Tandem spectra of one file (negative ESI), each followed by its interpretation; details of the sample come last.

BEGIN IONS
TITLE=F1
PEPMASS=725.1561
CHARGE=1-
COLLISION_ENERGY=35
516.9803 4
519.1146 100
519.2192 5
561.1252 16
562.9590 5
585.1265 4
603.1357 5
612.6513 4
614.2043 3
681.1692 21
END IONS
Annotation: Best ion formula, uncertain: C31H33O20-. (p = 0.79). Elutes at 38.2 min.
Annotated peaks: 519.1146 = C24H23O13-; 561.1252 = C26H25O14-; 603.1357 = C28H27O15-; 681.1692 = C30H33O18- loss of CO2

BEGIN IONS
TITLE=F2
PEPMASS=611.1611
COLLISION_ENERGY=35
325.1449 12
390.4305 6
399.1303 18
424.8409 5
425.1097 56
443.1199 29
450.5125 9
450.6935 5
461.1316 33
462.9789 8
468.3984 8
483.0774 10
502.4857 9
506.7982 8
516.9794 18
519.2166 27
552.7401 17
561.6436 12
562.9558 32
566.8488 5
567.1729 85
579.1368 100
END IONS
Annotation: Best ion formula, uncertain: C27H31O16-. (p = 0.86). Elutes at 38.6 min.
Annotated peaks: 325.1449 = C20H21O4-; 399.1303 = C18H23O10-; 425.1097 = C19H21O11-; 443.1199 = C19H23O12-; 461.1316 = C19H25O13-; 483.0774 = C20H19O14-; 567.1729 = C26H31O14- loss of CO2; 579.1368 = C26H27O15- loss of CH4O

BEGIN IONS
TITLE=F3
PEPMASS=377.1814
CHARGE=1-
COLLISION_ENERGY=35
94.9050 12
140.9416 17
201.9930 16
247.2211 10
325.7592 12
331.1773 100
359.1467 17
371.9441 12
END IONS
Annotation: Best ion formula, uncertain: C17H29O9-. (p = 0.86). Elutes at 38.8 min.
Annotated peaks: 331.1773 = C16H27O7- loss of CH2O2

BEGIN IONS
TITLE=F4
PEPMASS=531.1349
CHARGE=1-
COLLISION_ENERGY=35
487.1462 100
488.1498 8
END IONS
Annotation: Best ion formula, uncertain: C22H27O15-. (p = 0.76). Elutes at 39.1 min.
Annotated peaks: 487.1462 = C21H27O13- loss of CO2

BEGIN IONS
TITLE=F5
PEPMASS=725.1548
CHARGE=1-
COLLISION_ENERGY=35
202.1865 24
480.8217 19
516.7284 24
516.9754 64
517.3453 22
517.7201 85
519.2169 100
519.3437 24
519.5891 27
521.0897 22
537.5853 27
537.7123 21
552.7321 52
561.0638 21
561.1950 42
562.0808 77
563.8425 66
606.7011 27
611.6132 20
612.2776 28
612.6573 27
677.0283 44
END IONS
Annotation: Best ion formula, uncertain: C31H33O20-. A better scan would help confirm this. Much of the strong signal is not assigned to this ion. Elutes at 39.4 min.

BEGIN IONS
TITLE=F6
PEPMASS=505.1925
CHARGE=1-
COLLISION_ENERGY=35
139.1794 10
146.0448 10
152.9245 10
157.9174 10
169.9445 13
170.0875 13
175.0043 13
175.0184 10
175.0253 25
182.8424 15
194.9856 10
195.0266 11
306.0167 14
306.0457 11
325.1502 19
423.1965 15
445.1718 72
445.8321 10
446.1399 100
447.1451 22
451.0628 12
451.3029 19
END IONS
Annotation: Best ion formula, uncertain: C22H33O13-. Elutes at 39.4 min.

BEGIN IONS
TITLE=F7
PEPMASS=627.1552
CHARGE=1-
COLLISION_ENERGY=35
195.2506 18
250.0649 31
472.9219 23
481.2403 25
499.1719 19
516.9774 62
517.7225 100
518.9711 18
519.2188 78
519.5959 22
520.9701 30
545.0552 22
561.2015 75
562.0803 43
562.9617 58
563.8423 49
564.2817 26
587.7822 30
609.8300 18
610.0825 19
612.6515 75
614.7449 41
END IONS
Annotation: Best ion formula, uncertain: C27H31O17-. A better scan would help confirm this. Much of the strong signal is not assigned to this ion. Elutes at 39.7 min.

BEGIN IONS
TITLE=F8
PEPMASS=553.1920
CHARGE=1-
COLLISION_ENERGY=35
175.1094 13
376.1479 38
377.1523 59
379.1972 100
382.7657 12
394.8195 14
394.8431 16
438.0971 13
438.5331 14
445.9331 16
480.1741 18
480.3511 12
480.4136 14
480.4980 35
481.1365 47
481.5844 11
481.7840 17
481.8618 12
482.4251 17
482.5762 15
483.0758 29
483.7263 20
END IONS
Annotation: Formula candidates: C31H29N4O4S-, score 0.09. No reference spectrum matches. Elutes at 39.9 min.

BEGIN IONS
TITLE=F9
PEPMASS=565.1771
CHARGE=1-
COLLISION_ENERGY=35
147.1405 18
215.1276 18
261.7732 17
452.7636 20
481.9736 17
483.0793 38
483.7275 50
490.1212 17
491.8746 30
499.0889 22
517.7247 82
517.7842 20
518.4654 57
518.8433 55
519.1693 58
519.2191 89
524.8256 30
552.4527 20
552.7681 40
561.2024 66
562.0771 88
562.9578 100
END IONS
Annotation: Best ion formula, uncertain: C23H33O16-. Much of the strong signal is not assigned to this ion. Elutes at 40.0 min.

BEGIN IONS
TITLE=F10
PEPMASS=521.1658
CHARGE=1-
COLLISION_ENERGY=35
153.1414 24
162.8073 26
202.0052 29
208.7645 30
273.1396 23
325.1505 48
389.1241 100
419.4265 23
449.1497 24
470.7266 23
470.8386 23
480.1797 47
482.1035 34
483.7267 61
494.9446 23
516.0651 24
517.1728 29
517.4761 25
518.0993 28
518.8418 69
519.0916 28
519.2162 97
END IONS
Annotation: Best ion formula, uncertain: C25H29O12-. Much of the strong signal is not assigned to this ion. Elutes at 40.1 min.

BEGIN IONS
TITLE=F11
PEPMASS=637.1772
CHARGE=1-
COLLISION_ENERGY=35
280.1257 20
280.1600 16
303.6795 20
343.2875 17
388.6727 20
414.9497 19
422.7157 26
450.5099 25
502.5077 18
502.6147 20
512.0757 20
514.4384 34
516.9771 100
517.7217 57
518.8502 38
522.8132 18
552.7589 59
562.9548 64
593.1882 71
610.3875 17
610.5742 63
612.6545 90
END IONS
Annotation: Best ion formula, uncertain: C29H33O16-. Much of the strong signal is not assigned to this ion. Elutes at 40.9 min.

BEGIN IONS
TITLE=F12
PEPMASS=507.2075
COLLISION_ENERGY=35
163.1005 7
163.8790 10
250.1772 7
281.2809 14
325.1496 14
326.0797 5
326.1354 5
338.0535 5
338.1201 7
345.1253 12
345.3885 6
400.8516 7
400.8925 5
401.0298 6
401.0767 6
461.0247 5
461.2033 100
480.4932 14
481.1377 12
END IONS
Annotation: Best ion formula, uncertain: C22H35O13-. A better scan would help confirm this. (p = 0.82). Elutes at 41.1 min.
Annotated peaks: 325.1496 = C13H25O9-; 461.2033 = C21H33O11- loss of CH2O2

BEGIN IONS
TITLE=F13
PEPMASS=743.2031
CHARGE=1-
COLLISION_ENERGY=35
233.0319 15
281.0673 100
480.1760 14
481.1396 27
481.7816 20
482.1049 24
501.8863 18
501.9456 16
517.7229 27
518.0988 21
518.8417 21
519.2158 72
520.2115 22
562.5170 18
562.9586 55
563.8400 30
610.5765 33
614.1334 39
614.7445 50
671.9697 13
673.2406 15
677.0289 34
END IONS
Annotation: Best ion formula, uncertain: C32H39O20-. Much of the strong signal is not assigned to this ion. Elutes at 41.4 min.

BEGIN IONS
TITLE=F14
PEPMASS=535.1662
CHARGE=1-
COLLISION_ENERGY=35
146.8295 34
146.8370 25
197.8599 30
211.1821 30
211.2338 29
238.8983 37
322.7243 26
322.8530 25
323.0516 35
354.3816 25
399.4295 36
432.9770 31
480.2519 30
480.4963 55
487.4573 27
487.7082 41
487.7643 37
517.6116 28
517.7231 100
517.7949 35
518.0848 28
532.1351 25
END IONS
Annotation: Best ion formula, uncertain: C22H31O15-. This ion alone may not settle the call. Much of the strong signal is not assigned to this ion. Elutes at 41.6 min.

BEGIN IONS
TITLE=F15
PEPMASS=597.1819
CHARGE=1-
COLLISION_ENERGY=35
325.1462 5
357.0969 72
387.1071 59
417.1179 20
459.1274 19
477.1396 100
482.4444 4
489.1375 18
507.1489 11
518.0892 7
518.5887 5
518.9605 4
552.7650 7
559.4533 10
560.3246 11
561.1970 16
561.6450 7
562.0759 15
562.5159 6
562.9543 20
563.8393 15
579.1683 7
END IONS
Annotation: Tentatively Phloretin + C-Hex, C-Hex, O=C(CCc1ccc(O)cc1)c1c(O)c(C2OC(CO)C(O)C(O)C2O)c(O)c(C2OC(CO)C(O)C(O)C2O)c1O or a related isomer (C27H34O15, [M-H]-). Class: Linear 1,3-diarylpropanoids. (p = 0.57). Elutes at 41.9 min.
Ranked candidates for C27H34O15 [M-H]-: Phloretin + C-Hex, C-Hex, O=C(CCc1ccc(O)cc1)c1c(O)c(C2OC(CO)C(O)C(O)C2O)c(O)c(C2OC(CO)C(O)C(O)C2O)c1O, p=0.43; none of these, p=0.57
Annotated peaks: 357.0969 = C19H17O7-; 387.1071 = C20H19O8-; 417.1179 = C21H21O9-; 477.1396 = C23H25O11-; 507.1489 = C24H27O12- loss of C3H6O3

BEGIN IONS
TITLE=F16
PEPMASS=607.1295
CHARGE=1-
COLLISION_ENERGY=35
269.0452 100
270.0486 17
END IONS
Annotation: Best ion formula, uncertain: C27H27O16-. (p = 0.84). Elutes at 42.2 min.
Annotated peaks: 269.0452 = C15H9O5-

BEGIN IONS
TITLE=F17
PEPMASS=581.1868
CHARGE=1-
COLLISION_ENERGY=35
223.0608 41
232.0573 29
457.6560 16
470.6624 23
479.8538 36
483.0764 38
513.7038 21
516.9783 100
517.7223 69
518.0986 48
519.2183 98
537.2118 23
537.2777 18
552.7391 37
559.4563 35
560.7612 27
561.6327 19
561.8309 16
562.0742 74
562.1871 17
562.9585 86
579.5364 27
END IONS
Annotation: Best ion formula, uncertain: C27H33O14-. Much of the strong signal is not assigned to this ion. Elutes at 42.4 min.

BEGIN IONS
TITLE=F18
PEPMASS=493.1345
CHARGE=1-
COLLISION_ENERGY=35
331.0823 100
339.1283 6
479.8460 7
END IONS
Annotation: Best ion formula, uncertain: C23H25O12-. (p = 0.68). Elutes at 42.5 min.
Ranked candidates for C23H26O12 [M-H]-: Peruvianoside II, COc1cc(C2CC(=O)c3c(cc(O)cc3OC3OC(CO)C(O)C(O)C3O)O2)cc(OC)c1O, p=0.11; none of these, p=0.89
Annotated peaks: 331.0823 = C17H15O7-

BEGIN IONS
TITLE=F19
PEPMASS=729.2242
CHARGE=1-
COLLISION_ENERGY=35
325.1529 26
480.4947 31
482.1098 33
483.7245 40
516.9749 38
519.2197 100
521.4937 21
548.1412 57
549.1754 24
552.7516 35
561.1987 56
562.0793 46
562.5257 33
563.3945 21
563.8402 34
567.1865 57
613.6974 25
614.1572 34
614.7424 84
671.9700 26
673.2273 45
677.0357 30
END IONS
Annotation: Best ion formula, uncertain: C32H41O19-. A better scan would help confirm this. Much of the strong signal is not assigned to this ion. Elutes at 42.6 min.

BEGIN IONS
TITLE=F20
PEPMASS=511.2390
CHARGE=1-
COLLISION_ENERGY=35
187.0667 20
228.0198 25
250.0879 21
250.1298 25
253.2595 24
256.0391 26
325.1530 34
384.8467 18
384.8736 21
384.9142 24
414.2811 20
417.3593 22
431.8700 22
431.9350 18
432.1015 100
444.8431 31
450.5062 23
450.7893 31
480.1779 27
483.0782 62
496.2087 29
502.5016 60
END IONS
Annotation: Best ion formula, uncertain: C22H39O13-. A better scan would help confirm this. Much of the strong signal is not assigned to this ion. Elutes at 42.6 min.

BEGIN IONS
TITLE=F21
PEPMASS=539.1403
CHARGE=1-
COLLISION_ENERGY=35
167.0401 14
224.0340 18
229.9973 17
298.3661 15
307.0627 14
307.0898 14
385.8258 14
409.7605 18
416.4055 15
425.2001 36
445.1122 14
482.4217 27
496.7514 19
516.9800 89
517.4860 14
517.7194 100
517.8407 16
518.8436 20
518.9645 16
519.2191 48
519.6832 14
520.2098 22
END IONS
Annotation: Best ion formula, uncertain: C24H27O14-. Much of the strong signal is not assigned to this ion. Elutes at 42.7 min.

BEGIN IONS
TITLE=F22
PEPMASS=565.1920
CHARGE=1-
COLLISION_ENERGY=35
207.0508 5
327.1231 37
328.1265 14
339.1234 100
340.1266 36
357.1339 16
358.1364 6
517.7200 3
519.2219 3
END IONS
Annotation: Best ion formula, uncertain: C27H33O13-. A better scan would help confirm this. (p = 0.70). Elutes at 42.8 min.
Annotated peaks: 207.0508 = C7H11O7-; 327.1231 = C19H19O5-; 339.1234 = C20H19O5-; 357.1339 = C20H21O6-

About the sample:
Listed for the study as a whole: Petroselinum crispum, blank sample
Instrument: LTQ-FT (Thermo Fisher Scientific)
This injection: cultivar: Paramount; organism: Petroselinum crispum; tissue: root; treatment: cultivation shelf grown
Study: LC-MS analysis of parsley
Repository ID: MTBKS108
